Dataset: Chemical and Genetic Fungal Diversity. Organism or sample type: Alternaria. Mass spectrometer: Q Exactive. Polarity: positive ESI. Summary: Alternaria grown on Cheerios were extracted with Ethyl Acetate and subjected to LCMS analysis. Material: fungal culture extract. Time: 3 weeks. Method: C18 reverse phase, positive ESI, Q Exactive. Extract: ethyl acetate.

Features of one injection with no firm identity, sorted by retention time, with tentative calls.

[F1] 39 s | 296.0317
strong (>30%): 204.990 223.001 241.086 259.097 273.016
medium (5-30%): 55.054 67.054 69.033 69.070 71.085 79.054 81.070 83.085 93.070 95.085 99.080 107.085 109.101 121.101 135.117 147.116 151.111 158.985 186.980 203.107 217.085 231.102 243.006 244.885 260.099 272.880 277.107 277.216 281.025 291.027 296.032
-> Small ions: 95.085 C7H11+, 93.070 C7H9+, 83.085 C6H11+, 81.070 C6H9+, 79.054 C6H7+, 71.085 C5H11+, 69.070 C5H9+, 69.033 C4H5O+, 67.054 C5H7+, 55.054 C4H7+. No confident formula. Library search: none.

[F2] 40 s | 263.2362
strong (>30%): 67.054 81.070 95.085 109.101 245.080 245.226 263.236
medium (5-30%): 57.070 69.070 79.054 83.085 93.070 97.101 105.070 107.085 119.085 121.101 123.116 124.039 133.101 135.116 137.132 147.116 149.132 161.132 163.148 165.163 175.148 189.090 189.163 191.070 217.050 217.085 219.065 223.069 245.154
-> The ion is C18H31O+. Confidence 1.00.
Assigned peaks: 57.070 = C4H9+ | 67.054 = C5H7+ | 69.070 = C5H9+ | 79.054 = C6H7+ | 81.070 = C6H9+ | 83.085 = C6H11+ | 93.070 = C7H9+ | 95.085 = C7H11+ | 97.101 = C7H13+ | 105.070 = C8H9+ | 107.085 = C8H11+ | 109.101 = C8H13+ | 119.085 = C9H11+ | 121.101 = C9H13+ | 123.116 = C9H15+ | 133.101 = C10H13+ | 135.116 = C10H15+ | 137.132 = C10H17+ | 147.116 = C11H15+ | 149.132 = C11H17+ | 161.132 = C12H17+ | 163.148 = C12H19+ | 165.163 = C12H21+ | 175.148 = C13H19+ | 189.163 = C14H21+ | 245.226 = C18H29+ | 263.236 = precursor

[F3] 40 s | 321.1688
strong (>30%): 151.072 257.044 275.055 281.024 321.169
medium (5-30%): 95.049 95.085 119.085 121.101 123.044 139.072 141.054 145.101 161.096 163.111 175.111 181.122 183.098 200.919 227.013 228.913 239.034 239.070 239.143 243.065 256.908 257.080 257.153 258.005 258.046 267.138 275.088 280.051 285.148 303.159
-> The ion is C18H25O5+. A better scan would help confirm this. Some main peaks are unassigned, so the spectrum may be mixed.

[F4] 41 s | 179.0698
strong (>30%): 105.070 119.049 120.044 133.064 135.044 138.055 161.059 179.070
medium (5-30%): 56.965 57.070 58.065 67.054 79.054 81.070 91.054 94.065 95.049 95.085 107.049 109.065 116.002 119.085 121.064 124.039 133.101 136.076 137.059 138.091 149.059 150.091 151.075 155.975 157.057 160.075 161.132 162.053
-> Ion C10H11O3+, likely [M+H]+ of C10H10O3; structure open. Confidence 0.88.
Assigned peaks: 67.054 = C5H7+ | 79.054 = C6H7+ | 81.070 = C6H9+ | 91.054 = C7H7+ | 95.049 = C6H7O+ | 95.085 = C7H11+ | 105.070 = C8H9+ | 107.049 = C7H7O+ | 109.065 = C7H9O+ | 119.049 = C8H7O+ | 121.064 = C8H9O+ | 133.064 = C9H9O+ | 135.044 = C8H7O2+ | 137.059 = C8H9O2+ | 149.059 = C9H9O2+ | 151.075 = C9H11O2+ | 161.059 = C10H9O2+ | 179.070 = precursor

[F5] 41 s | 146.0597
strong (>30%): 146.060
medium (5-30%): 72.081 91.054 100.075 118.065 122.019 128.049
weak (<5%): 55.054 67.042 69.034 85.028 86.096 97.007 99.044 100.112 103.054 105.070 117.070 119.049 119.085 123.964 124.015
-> Tentative composition C9H8NO+.

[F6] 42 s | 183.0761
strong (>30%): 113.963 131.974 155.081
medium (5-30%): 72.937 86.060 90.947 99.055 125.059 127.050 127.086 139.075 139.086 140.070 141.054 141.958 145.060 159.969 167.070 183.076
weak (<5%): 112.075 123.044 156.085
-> Tentative composition C8H11N2O3+.

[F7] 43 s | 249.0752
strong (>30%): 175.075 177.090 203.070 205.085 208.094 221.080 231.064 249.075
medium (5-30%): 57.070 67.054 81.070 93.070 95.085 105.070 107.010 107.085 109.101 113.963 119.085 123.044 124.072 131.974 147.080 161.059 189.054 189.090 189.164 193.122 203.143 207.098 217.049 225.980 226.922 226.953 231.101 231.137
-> Tentative composition C13H13O5+. Confidence 0.65.
Assigned peaks: 67.054 = C5H7+ | 81.070 = C6H9+ | 93.070 = C7H9+ | 105.070 = C8H9+ | 119.085 = C9H11+ | 123.044 = C7H7O2+ | 147.080 = C10H11O+ | 161.059 = C10H9O2+ | 175.075 = C11H11O2+ | 177.090 = C11H13O2+ | 189.054 = C11H9O3+ | 203.070 = C12H11O3+ | 205.085 = C12H13O3+ | 217.049 = C12H9O4+ | 221.080 = C12H13O4+ | 231.064 = C13H11O4+ | 249.075 = precursor

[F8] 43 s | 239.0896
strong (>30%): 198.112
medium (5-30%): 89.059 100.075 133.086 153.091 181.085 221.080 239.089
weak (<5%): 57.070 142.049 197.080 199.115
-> Ion C12H15O5+, likely [M+H]+ of C12H14O5; structure open. Some main peaks are unassigned, so the spectrum may be mixed.

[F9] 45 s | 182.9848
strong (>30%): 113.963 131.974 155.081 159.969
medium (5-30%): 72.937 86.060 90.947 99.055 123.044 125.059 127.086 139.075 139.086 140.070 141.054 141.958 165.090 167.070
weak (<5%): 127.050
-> Likely iron adduct ion: FeC5H7N2O2+. A better scan would help confirm this. Confidence 0.92.

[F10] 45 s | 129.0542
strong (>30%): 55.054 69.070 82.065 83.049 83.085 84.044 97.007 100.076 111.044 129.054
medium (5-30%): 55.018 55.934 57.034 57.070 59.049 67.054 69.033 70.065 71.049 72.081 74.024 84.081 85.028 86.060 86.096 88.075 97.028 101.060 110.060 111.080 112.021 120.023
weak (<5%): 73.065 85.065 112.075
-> Neutral losses: H2O to 111.044, CO to 101.060, CH2O2 to 83.049, C2H2O3 to 55.054. Small ions: 111.044 C6H7O2+, 101.060 C5H9O2+, 97.028 C5H5O2+, 85.028 C4H5O2+, 84.044 C4H6NO+, 83.049 C5H7O+, 74.024 C2H4NO2+, 71.049 C4H7O+, 69.070 C5H9+, 69.033 C4H5O+, 67.054 C5H7+, 59.049 C3H7O+, 57.070 C4H9+, 57.034 C3H5O+, 55.054 C4H7+, 55.018 C3H3O+. No confident formula. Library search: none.

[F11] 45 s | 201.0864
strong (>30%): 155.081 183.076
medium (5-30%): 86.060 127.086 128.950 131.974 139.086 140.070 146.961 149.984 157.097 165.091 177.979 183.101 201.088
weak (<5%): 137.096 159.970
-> Ion C8H13N2O4+, likely [M+H]+ of C8H12N2O4; structure open. Confidence 0.75.
Assigned peaks: 86.060 = C4H8NO+ | 127.086 = C6H11N2O+ | 139.086 = C7H11N2O+ | 140.070 = C7H10NO2+ | 155.081 = C7H11N2O2+ | 157.097 = C7H13N2O2+ | 183.076 = C8H11N2O3+ | 201.088 = precursor

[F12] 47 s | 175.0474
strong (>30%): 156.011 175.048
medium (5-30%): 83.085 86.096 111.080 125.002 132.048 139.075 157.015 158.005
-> No confident formula. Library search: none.

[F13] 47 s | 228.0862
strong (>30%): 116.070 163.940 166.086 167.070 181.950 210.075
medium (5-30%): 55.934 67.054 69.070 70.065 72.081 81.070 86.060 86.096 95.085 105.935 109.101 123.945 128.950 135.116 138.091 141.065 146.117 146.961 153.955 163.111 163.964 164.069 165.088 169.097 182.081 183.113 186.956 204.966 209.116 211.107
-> Ion C10H14NO5+, likely [M+H]+ of C10H13NO5; structure open. Confidence 0.79.
Assigned peaks: 67.054 = C5H7+ | 69.070 = C5H9+ | 70.065 = C4H8N+ | 72.081 = C4H10N+ | 81.070 = C6H9+ | 86.060 = C4H8NO+ | 95.085 = C7H11+ | 109.101 = C8H13+ | 116.070 = C5H10NO2+ | 138.091 = C8H12NO+ | 164.069 = C9H10NO2+ | 166.086 = C9H12NO2+ | 167.070 = C9H11O3+ | 182.081 = C9H12NO3+ | 210.075 = C10H12NO4+

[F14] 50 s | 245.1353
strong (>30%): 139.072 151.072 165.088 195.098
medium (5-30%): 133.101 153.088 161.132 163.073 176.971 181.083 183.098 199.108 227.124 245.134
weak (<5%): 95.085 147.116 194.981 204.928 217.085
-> Tentative composition C8H17N6O3+. A better scan would help confirm this. Confidence 0.67.
Chance of each structure for C8H16N6O3 [M+H]+: 0.25 COCNc1nc(NCO)nc(NCOC)n1 | 0.11 COCN(COC)c1nc(N)nc(NCO)n1 | 0.64 not listed
Assigned peaks: 163.073 = C6H7N6+ | 165.088 = C6H9N6+ | 181.083 = C6H9N6O+ | 183.098 = C6H11N6O+ | 195.098 = C7H11N6O+ | 227.124 = C8H15N6O2+ | 245.134 = precursor

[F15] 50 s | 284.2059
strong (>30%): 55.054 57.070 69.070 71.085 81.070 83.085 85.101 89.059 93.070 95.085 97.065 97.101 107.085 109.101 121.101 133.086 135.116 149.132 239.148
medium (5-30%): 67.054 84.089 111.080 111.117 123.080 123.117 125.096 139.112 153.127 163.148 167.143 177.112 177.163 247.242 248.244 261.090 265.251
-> Ion C12H30NO6+, likely [M+NH4]+ of C12H26O6; structure open. Confidence 0.85.
Chance of each structure for C12H26O6 [M+NH4]+: 0.10 3,6,9,12,15-Pentaoxaheptadecan-1-ol, CCOCCOCCOCCOCCOCCO | 0.90 not listed
Assigned peaks: 55.054 = C4H7+ | 57.070 = C4H9+ | 67.054 = C5H7+ | 69.070 = C5H9+ | 71.085 = C5H11+ | 81.070 = C6H9+ | 83.085 = C6H11+ | 85.101 = C6H13+ | 89.059 = C4H9O2+ | 93.070 = C7H9+ | 95.085 = C7H11+ | 97.065 = C6H9O+ | 97.101 = C7H13+ | 107.085 = C8H11+ | 109.101 = C8H13+ | 111.080 = C7H11O+ | 111.117 = C8H15+ | 121.101 = C9H13+ | 123.080 = C8H11O+ | 123.117 = C9H15+ | 125.096 = C8H13O+ | 133.086 = C6H13O3+ | 135.116 = C10H15+ | 139.112 = C9H15O+ | 149.132 = C11H17+ | 153.127 = C10H17O+ | 167.143 = C11H19O+ | 239.148 = C10H23O6+
